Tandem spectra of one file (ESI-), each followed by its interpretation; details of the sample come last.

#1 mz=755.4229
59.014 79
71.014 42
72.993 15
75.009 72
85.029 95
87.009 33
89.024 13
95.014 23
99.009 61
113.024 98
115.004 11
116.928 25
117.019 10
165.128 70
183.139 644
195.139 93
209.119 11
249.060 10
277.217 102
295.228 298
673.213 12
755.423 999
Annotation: Tentative formulas, best first: C39H63O14-, score 0.83. If C39H63O14-: main product ions: 295.228 C18H31O3-, 277.217 C18H29O2-, 195.139 C12H19O2-, 183.139 C11H19O2-, 165.128 C11H17O-, 113.024 C5H5O3-, 99.009 C4H3O3-, 87.009 C3H3O3-, 85.029 C4H5O2-, 75.009 C2H3O3-, 71.014 C3H3O2-, 59.014 C2H3O2-. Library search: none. CE 27.5.

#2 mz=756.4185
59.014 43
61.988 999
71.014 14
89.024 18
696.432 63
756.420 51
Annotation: Tentative formulas, best first: C38H62NO14-, score 0.51. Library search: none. CE 27.5.

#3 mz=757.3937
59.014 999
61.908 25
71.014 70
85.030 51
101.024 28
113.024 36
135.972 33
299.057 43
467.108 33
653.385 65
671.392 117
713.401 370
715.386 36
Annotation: Small ions: 85.030 C4H5O2-, 71.014 C3H3O2-, 59.014 C2H3O2-. Formula: undetermined. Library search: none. CE 27.5.

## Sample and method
Source given for the study: Astragalus membranaceus
MS platform: Q Exactive
Data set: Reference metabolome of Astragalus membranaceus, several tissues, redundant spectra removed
